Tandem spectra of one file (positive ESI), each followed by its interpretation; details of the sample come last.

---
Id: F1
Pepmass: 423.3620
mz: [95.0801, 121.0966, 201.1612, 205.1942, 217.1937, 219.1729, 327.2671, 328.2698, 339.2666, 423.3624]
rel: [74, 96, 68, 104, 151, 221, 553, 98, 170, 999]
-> C30H47O+; most likely C30H46O as [M+H]+. No structure assigned. Eluted at 358 s.
Annotated peaks: m/z 201.1612 C15H21+ | m/z 205.1942 C15H25+ | m/z 217.1937 C16H25+ | m/z 219.1729 C15H23O+ | m/z 327.2671 C23H35O+ loss of C7H12 | m/z 339.2666 C24H35O+ loss of C6H12 | m/z 423.3624 precursor

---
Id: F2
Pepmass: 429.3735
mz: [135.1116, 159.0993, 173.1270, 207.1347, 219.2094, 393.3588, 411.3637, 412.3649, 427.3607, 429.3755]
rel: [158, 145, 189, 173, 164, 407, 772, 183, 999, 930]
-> Tentative composition C29H49O2+. Eluted at 358 s.

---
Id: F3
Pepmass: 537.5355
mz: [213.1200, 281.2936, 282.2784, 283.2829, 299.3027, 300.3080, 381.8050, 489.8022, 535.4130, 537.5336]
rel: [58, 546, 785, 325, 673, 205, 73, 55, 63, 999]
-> Tentatively N-[2-(hexadecanoylamino)ethyl]hexadecanamide, CCCCCCCCCCCCCCCC(=O)NCCNC(=O)CCCCCCCCCCCCCCC or a related isomer (C34H68N2O2, [M+H]+). Eluted at 358 s.
Candidates for C34H68N2O2 [M+H]+, with the chance of each: N-[2-(hexadecanoylamino)ethyl]hexadecanamide, CCCCCCCCCCCCCCCC(=O)NCCNC(=O)CCCCCCCCCCCCCCC: 63% | something else: 37%
Annotated peaks: m/z 281.2936 C18H37N2+ | m/z 282.2784 C18H36NO+ | m/z 299.3027 C18H39N2O+ | m/z 537.5336 precursor

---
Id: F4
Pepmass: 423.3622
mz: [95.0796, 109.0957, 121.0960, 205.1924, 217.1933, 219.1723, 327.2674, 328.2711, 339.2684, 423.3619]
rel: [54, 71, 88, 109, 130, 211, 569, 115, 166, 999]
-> C30H47O+; most likely C30H46O as [M+H]+. No structure assigned. Eluted at 359 s.
Annotated peaks: m/z 205.1924 C15H25+ | m/z 217.1933 C16H25+ | m/z 219.1723 C15H23O+ | m/z 327.2674 C23H35O+ loss of C7H12 | m/z 339.2684 C24H35O+ loss of C6H12 | m/z 423.3619 precursor

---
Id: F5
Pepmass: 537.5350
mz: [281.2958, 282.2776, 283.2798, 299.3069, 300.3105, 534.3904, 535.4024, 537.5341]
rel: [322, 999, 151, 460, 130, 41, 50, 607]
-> Tentatively N-[2-(hexadecanoylamino)ethyl]hexadecanamide, CCCCCCCCCCCCCCCC(=O)NCCNC(=O)CCCCCCCCCCCCCCC or a related isomer (C34H68N2O2, [M+H]+). Eluted at 359 s.
Candidates for C34H68N2O2 [M+H]+, with the chance of each: N-[2-(hexadecanoylamino)ethyl]hexadecanamide, CCCCCCCCCCCCCCCC(=O)NCCNC(=O)CCCCCCCCCCCCCCC: 65% | something else: 35%
Annotated peaks: m/z 281.2958 C18H37N2+ | m/z 282.2776 C18H36NO+ | m/z 299.3069 C18H39N2O+ | m/z 537.5341 precursor

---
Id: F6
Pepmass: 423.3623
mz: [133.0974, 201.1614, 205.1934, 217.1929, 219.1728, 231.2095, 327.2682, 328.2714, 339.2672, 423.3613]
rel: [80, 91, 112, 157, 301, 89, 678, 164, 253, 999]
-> C30H47O+; most likely C30H46O as [M+H]+. No structure assigned. Eluted at 360 s.
Annotated peaks: m/z 201.1614 C15H21+ | m/z 205.1934 C15H25+ | m/z 217.1929 C16H25+ | m/z 219.1728 C15H23O+ | m/z 231.2095 C17H27+ | m/z 327.2682 C23H35O+ loss of C7H12 | m/z 339.2672 C24H35O+ loss of C6H12 | m/z 423.3613 precursor

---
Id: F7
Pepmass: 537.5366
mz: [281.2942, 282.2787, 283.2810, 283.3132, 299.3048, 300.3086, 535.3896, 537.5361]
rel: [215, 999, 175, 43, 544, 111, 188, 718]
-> Tentatively N-[2-(hexadecanoylamino)ethyl]hexadecanamide, CCCCCCCCCCCCCCCC(=O)NCCNC(=O)CCCCCCCCCCCCCCC or a related isomer (C34H68N2O2, [M+H]+). A better scan would help confirm this. Eluted at 361 s.
Candidates for C34H68N2O2 [M+H]+, with the chance of each: N-[2-(hexadecanoylamino)ethyl]hexadecanamide, CCCCCCCCCCCCCCCC(=O)NCCNC(=O)CCCCCCCCCCCCCCC: 63% | something else: 37%
Annotated peaks: m/z 281.2942 C18H37N2+ | m/z 282.2787 C18H36NO+ | m/z 299.3048 C18H39N2O+ | m/z 537.5361 precursor

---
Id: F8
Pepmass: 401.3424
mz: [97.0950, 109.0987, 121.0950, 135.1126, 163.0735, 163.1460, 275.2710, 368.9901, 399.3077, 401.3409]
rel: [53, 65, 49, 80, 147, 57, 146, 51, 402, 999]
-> Ion formula C27H45O2+; adduct and structure open. A better scan would help confirm this. Eluted at 362 s.

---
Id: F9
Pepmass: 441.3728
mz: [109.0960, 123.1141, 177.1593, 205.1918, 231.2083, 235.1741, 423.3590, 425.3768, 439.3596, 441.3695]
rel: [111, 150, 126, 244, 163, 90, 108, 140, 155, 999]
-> Tentative composition C30H49O2+. Eluted at 363 s.

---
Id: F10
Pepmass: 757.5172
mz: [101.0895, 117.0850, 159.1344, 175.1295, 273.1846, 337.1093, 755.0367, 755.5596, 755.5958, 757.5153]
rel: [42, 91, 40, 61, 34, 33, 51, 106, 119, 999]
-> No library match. No confident formula. Eluted at 365 s.

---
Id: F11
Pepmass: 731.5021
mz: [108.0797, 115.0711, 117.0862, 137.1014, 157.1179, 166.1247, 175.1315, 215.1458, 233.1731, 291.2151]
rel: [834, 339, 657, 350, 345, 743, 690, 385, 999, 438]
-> Tentative composition C41H73NaO7P+. This ion alone may not settle the call. Some main peaks are unassigned, so the spectrum may be mixed. Eluted at 366 s.

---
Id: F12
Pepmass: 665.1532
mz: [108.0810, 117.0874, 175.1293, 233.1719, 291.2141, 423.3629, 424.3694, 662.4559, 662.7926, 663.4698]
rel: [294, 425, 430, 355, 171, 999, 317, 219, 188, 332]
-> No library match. No confident formula. By mass alone: 108.0810 C7H10N+. Eluted at 368 s.

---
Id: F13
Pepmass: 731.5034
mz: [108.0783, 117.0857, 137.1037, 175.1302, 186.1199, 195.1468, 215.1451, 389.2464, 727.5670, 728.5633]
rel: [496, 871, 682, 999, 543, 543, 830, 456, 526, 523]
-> Tentative composition C41H73NaO7P+. This ion alone may not settle the call. Some main peaks are unassigned, so the spectrum may be mixed. Eluted at 368 s.

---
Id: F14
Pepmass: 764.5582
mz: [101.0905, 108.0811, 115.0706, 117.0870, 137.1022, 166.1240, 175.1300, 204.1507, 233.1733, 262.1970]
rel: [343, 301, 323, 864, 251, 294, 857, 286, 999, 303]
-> Tentative composition C42H79NNaO9+. This ion alone may not settle the call. Some main peaks are unassigned, so the spectrum may be mixed. Eluted at 371 s.

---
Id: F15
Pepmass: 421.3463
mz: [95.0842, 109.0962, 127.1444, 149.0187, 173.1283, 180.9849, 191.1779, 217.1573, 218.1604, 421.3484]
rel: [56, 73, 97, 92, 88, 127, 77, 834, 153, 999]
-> Tentative composition C30H45O+. Eluted at 371 s.
Annotated peaks: m/z 95.0842 C7H11+ | m/z 191.1779 C14H23+ | m/z 217.1573 C15H21O+ | m/z 421.3484 precursor

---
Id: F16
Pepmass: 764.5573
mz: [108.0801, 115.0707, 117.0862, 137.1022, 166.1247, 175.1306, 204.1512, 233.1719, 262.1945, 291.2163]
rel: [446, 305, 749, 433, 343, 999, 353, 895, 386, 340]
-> A weak lead: HexCer 36:2;O3, C42H79NO9, [M+Na]+. This ion alone may not settle the call. Eluted at 372 s.
Annotated peaks: m/z 108.0801 C7H10N+ | m/z 175.1306 C9H19O3+ | m/z 233.1719 C12H25O4+ | m/z 291.2163 C15H31O5+

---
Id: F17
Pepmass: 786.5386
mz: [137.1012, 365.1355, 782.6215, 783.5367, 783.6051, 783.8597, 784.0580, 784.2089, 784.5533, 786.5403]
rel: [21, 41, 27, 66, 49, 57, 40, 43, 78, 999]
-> Tentative composition C46H77NO7P+. This ion alone may not settle the call. Eluted at 372 s.

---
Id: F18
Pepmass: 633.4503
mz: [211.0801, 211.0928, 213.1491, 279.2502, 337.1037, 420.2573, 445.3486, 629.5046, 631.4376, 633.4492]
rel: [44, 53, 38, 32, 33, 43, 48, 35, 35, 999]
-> Tentative composition C39H62NaO5+. This ion alone may not settle the call. Eluted at 373 s.

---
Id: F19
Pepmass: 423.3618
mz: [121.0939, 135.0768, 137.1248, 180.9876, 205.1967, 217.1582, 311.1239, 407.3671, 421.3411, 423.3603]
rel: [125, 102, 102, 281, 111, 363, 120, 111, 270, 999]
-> Tentative composition C30H47O+. A better scan would help confirm this. Eluted at 373 s.

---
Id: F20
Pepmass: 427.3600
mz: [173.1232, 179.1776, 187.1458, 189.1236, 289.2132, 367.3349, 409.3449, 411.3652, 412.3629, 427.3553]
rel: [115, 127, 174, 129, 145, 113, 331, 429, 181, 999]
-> Ion formula C29H47O2+; adduct and structure open. A better scan would help confirm this. Eluted at 374 s.

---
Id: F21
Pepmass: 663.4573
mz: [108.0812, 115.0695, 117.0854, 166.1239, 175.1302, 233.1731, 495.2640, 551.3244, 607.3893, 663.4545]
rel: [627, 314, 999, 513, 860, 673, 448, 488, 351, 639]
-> Ion formula C42H64O4P+; adduct and structure open. A better scan would help confirm this. Some main peaks are unassigned, so the spectrum may be mixed. Eluted at 378 s.

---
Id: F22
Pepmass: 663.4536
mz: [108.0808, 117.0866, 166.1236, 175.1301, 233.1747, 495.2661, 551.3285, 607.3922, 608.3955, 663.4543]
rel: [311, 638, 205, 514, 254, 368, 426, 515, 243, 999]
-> Ion formula C42H64O4P+; adduct and structure open. A better scan would help confirm this. Eluted at 379 s.

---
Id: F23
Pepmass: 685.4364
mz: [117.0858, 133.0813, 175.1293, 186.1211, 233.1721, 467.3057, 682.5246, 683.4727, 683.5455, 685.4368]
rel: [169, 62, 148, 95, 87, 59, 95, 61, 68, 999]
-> Ion formula C42H63NaO4P+; adduct and structure open. This ion alone may not settle the call. Eluted at 380 s.

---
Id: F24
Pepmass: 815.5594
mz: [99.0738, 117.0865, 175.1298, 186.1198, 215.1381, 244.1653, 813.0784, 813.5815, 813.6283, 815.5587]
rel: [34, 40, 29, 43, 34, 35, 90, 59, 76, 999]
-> Tentative composition C46H81NaO8P+. This ion alone may not settle the call. Eluted at 380 s.

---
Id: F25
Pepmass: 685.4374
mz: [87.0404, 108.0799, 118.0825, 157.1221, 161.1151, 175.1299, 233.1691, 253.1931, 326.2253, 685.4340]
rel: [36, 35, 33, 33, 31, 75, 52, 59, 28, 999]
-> Ion formula C42H63NaO4P+; adduct and structure open. This ion alone may not settle the call. Eluted at 380 s.

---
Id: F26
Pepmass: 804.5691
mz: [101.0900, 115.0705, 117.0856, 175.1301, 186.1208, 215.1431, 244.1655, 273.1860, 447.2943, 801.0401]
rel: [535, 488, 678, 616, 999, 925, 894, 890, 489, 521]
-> Tentative composition C45H79N3O7P+. This ion alone may not settle the call. Eluted at 381 s.
Annotated peaks: m/z 215.1431 C15H19O+ | m/z 244.1655 C11H22N3O3+ | m/z 273.1860 C18H25O2+ | m/z 447.2943 C22H44N2O5P+

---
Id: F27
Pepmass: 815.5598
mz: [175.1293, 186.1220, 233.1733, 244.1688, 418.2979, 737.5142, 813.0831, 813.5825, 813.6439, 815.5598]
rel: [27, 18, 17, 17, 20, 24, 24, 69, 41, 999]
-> Tentative composition C46H81NaO8P+. This ion alone may not settle the call. Eluted at 381 s.

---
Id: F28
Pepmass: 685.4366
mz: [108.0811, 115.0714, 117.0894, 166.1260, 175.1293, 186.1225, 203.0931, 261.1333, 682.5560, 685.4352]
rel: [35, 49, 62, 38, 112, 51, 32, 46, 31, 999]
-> Ion formula C42H63NaO4P+; adduct and structure open. This ion alone may not settle the call. Eluted at 381 s.

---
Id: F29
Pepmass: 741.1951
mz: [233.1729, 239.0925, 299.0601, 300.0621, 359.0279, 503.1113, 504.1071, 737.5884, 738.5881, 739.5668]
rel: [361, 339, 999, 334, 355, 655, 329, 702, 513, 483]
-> Reads as siloxane background ion. A better scan would help confirm this. Eluted at 385 s.

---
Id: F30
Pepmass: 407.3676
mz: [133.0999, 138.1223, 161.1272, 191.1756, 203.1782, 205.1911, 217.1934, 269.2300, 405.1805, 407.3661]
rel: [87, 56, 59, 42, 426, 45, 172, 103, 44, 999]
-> Tentative composition C30H47+. Eluted at 385 s.
Annotated peaks: m/z 133.0999 C10H13+ | m/z 203.1782 C15H23+ | m/z 217.1934 C16H25+ | m/z 407.3661 precursor

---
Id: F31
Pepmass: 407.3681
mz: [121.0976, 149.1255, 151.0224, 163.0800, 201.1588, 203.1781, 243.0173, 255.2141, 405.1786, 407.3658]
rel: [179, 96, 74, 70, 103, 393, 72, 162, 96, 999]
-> Tentative composition C30H47+. A better scan would help confirm this. Eluted at 386 s.

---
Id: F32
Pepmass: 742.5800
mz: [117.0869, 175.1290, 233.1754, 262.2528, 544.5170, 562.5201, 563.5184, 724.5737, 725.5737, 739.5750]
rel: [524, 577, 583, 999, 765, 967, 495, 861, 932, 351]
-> A weak lead: HexCer 36:2;O3, C42H79NO9, [M+H]+. A better scan would help confirm this. Eluted at 388 s.
Annotated peaks: m/z 233.1754 C12H25O4+ | m/z 262.2528 C18H32N+ | m/z 562.5201 C36H68NO3+ | m/z 563.5184 C40H67O+ | m/z 724.5737 C42H78NO8+ loss of H2O

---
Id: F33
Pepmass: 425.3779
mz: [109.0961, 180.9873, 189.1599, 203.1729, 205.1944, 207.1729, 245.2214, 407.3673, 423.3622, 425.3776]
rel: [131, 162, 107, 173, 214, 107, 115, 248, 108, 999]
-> Ion formula C30H49O+; adduct and structure open. Eluted at 389 s.

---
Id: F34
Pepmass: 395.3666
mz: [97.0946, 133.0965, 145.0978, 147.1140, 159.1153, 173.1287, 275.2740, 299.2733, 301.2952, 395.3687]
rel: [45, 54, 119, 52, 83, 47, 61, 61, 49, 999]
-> Tentative composition C29H47+. A better scan would help confirm this. Eluted at 391 s.

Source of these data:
Mass spectrometer: maXis
Study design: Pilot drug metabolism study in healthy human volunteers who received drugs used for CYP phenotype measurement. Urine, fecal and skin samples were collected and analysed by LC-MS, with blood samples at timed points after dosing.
Sample: run type: blank
Data set: DrugMetabolism
Tags: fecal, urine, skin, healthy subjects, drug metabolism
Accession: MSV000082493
